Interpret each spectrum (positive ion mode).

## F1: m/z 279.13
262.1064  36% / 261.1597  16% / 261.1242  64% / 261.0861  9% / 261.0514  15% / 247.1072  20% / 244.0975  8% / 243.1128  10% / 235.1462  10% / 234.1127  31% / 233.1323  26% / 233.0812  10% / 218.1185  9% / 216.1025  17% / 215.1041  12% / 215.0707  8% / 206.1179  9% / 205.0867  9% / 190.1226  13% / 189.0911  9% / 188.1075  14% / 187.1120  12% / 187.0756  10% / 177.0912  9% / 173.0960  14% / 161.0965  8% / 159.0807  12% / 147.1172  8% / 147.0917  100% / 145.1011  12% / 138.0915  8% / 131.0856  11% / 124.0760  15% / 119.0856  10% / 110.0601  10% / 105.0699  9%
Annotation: Fragments with one fitting formula: 138.0915 C8H12NO+, 124.0760 C7H10NO+, 119.0856 C9H11+, 110.0601 C6H8NO+, 105.0699 C8H9+. Observed at 193 s.

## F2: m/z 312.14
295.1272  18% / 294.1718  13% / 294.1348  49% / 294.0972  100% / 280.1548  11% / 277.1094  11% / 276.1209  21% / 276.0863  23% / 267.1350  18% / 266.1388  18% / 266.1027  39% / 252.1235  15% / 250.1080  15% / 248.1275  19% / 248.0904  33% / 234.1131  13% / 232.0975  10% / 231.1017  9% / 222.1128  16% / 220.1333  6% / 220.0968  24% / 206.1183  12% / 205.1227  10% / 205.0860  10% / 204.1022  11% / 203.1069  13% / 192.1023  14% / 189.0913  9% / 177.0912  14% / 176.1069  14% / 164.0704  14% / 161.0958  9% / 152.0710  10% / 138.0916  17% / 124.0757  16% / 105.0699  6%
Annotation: Fragments with one fitting formula: 161.0958 C11H13O+, 152.0710 C8H10NO2+, 124.0757 C7H10NO+, 105.0699 C8H9+. Observed at 186 s.

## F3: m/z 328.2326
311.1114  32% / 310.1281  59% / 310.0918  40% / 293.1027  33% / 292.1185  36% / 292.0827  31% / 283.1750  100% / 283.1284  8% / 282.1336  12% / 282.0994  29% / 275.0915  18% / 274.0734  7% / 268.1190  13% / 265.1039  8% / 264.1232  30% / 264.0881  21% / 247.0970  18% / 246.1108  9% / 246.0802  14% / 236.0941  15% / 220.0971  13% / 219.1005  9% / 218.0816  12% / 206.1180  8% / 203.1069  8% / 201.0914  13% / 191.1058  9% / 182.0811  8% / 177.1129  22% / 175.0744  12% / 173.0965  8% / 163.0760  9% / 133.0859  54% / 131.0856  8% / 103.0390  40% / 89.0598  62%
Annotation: Fragments with one fitting formula: 103.0390 C4H7O3+, 89.0598 C4H9O2+. Often a marker: 89.0598 (polyethylene glycol unit); isomers are possible. Observed at 180 s.

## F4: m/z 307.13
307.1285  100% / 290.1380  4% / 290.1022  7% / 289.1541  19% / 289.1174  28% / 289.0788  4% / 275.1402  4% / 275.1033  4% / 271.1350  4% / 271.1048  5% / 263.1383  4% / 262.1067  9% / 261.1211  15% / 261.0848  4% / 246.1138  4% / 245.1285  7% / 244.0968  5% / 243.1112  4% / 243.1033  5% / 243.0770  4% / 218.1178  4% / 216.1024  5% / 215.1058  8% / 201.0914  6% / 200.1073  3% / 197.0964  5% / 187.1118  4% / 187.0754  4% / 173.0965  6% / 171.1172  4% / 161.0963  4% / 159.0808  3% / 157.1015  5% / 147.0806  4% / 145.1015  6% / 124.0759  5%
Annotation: Fragments with one fitting formula: 171.1172 C13H15+, 157.1015 C12H13+, 145.1015 C11H13+, 124.0759 C7H10NO+. Observed at 192 s.

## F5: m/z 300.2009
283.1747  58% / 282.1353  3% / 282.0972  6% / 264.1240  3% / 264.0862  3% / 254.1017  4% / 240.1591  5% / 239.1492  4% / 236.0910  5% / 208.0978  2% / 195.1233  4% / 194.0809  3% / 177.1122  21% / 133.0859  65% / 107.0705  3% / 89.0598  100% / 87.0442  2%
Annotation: Fragments with one fitting formula: 89.0598 C4H9O2+. Often a marker: 89.0598 (polyethylene glycol unit); isomers are possible. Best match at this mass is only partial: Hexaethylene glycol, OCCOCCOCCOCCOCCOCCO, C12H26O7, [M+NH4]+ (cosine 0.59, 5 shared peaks). Observed at 179 s.

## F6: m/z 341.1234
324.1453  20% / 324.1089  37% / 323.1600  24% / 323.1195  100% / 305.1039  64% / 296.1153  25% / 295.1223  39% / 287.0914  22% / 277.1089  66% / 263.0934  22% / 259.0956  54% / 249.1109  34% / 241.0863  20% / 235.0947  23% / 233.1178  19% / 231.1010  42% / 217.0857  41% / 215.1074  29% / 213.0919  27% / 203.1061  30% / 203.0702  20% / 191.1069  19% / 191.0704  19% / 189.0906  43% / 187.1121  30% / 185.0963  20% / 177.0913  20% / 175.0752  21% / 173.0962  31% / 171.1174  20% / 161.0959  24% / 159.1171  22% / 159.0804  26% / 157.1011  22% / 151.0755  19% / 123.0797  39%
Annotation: Fragments with one fitting formula: 151.0755 C9H11O2+. Observed at 191 s.

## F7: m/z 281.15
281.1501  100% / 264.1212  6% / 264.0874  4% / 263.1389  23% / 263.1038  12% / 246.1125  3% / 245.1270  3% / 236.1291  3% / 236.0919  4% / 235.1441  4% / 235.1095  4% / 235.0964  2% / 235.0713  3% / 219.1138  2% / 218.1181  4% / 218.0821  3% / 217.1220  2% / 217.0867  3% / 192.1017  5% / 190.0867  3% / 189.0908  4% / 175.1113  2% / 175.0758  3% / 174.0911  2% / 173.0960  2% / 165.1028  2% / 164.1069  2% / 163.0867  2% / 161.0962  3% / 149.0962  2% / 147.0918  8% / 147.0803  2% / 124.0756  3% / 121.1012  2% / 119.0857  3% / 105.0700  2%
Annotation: Fragments with one fitting formula: 165.1028 C9H13N2O+, 164.1069 C10H14NO+, 149.0962 C10H13O+, 147.0918 C9H11N2+, 124.0756 C7H10NO+, 121.1012 C9H13+, 119.0857 C9H11+, 105.0700 C8H9+. Observed at 175 s.

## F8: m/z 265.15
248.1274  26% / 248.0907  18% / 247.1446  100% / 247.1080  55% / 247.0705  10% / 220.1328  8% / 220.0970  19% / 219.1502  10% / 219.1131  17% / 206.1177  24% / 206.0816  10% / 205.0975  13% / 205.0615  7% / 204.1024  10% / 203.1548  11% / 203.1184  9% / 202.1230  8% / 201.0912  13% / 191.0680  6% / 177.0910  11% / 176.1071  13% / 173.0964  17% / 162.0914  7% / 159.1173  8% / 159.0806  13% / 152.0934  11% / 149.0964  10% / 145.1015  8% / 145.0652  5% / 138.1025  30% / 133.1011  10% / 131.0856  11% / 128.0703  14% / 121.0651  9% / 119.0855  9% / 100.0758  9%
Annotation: Fragments with one fitting formula: 152.0934 C6H10N5+, 138.1025 C7H12N3+, 128.0703 C6H10NO2+, 100.0758 C5H10NO+. Observed at 186 s.

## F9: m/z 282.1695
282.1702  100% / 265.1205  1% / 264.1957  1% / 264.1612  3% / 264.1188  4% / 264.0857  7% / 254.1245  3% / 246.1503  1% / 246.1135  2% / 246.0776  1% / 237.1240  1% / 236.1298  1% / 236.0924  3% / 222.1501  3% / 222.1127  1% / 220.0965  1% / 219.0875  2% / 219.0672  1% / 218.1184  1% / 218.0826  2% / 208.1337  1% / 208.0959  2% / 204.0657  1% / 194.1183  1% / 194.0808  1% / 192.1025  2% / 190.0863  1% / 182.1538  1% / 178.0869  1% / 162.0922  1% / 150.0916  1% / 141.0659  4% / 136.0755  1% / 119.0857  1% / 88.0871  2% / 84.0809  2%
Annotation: Fragments with one fitting formula: 150.0916 C9H12NO+, 136.0755 C8H10NO+, 119.0857 C9H11+, 88.0871 C3H10N3+, 84.0809 C5H10N+. Often a marker: 84.0809 (lysine or pipecolate immonium); isomers are possible. Observed at 164 s.

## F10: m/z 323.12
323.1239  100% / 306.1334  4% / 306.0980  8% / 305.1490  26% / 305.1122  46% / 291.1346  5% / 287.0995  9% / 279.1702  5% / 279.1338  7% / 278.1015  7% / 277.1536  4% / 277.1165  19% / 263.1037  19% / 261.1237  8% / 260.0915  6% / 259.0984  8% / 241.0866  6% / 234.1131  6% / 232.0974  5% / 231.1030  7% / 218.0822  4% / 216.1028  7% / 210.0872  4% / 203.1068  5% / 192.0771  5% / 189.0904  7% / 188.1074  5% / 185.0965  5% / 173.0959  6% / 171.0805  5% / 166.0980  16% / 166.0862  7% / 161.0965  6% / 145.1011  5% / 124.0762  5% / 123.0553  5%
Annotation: Fragments with one fitting formula: 145.1011 C11H13+, 124.0762 C7H10NO+, 123.0553 C6H7N2O+. Observed at 162 s.

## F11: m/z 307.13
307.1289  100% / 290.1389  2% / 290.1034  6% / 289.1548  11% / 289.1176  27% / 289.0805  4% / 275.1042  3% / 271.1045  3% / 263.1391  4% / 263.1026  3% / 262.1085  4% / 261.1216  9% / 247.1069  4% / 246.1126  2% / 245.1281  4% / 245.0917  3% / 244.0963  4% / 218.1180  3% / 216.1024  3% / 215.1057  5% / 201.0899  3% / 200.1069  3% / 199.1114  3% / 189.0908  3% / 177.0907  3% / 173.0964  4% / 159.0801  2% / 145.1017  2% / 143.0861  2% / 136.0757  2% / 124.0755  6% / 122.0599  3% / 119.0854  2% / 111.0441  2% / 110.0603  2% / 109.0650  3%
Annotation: Fragments with one fitting formula: 145.1017 C11H13+, 143.0861 C11H11+, 136.0757 C8H10NO+, 124.0755 C7H10NO+, 122.0599 C7H8NO+, 119.0854 C9H11+, 111.0441 C6H7O2+, 110.0603 C6H8NO+, 109.0650 C7H9O+. Observed at 167 s.

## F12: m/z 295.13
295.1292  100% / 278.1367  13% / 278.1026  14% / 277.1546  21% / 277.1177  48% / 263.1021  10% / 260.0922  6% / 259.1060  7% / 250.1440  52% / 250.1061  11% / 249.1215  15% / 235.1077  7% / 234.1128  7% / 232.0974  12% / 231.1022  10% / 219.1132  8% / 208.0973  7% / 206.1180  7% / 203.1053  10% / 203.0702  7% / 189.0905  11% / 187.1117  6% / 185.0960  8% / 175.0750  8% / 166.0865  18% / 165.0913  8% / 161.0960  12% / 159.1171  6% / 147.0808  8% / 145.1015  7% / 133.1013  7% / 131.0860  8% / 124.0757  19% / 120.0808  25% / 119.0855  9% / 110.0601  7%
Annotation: Fragments with one fitting formula: 166.0865 C9H12NO2+, 165.0913 C10H13O2+, 159.1171 C12H15+, 145.1015 C11H13+, 133.1013 C10H13+, 131.0860 C10H11+, 124.0757 C7H10NO+, 120.0808 C8H10N+, 119.0855 C9H11+, 110.0601 C6H8NO+. Often a marker: 120.0808 (phenylalanine immonium); isomers are possible. Observed at 188 s.

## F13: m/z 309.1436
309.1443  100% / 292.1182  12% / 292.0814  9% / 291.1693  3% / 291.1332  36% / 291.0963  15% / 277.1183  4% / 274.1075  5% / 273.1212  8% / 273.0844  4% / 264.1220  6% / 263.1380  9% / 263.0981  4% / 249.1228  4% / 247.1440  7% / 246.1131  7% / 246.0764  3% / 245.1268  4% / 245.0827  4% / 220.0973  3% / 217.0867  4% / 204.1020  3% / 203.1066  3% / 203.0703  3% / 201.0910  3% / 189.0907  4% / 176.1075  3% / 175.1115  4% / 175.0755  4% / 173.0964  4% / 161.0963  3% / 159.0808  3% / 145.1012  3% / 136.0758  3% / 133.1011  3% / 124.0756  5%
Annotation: Fragments with one fitting formula: 145.1012 C11H13+, 136.0758 C8H10NO+, 133.1011 C10H13+, 124.0756 C7H10NO+. Observed at 177 s.

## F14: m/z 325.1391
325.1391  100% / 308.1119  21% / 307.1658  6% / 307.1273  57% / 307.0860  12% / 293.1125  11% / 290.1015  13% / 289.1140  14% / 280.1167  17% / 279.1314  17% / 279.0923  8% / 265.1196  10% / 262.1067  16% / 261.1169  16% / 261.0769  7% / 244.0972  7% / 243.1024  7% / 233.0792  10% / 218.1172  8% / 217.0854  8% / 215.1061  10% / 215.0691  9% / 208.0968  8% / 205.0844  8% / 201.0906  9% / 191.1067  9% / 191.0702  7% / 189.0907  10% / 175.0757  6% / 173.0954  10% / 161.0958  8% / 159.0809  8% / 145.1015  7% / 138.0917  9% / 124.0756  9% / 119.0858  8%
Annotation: Fragments with one fitting formula: 161.0958 C11H13O+, 145.1015 C11H13+, 138.0917 C8H12NO+, 124.0756 C7H10NO+, 119.0858 C9H11+. Observed at 172 s.

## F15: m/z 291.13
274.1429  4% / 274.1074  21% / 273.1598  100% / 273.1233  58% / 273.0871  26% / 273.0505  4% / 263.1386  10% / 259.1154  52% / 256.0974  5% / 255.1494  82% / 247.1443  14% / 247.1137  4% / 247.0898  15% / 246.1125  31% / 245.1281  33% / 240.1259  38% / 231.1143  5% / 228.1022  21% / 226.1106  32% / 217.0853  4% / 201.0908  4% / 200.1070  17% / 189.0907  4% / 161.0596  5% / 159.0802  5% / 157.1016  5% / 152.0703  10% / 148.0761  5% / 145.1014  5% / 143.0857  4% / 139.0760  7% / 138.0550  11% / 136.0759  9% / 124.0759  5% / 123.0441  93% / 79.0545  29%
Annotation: Fragments with one fitting formula: 152.0703 C8H10NO2+, 138.0550 C7H8NO2+, 136.0759 C8H10NO+, 123.0441 C7H7O2+, 79.0545 C6H7+. Observed at 161 s.

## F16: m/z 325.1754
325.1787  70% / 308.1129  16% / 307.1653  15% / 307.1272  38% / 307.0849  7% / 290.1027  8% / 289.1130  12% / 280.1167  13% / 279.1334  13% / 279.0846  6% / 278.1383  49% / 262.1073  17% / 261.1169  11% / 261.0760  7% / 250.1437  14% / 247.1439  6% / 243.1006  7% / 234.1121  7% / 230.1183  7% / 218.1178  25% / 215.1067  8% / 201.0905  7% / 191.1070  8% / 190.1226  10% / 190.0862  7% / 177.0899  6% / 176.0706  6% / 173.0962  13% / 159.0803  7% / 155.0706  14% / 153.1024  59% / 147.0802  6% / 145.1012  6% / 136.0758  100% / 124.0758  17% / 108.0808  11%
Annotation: Fragments with one fitting formula: 155.0706 C8H11O3+, 153.1024 C8H13N2O+, 145.1012 C11H13+, 136.0758 C8H10NO+, 124.0758 C7H10NO+, 108.0808 C7H10N+. Often a marker: 136.0758 (tyrosine immonium); isomers are possible. Observed at 186 s.

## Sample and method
Species named by the depositors: Pseudonitzschia
Acquired on: Q-Exactive
Preparation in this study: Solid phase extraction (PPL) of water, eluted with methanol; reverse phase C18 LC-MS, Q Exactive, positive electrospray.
Data set: Pseudonitzschia Metabolomes
Tags: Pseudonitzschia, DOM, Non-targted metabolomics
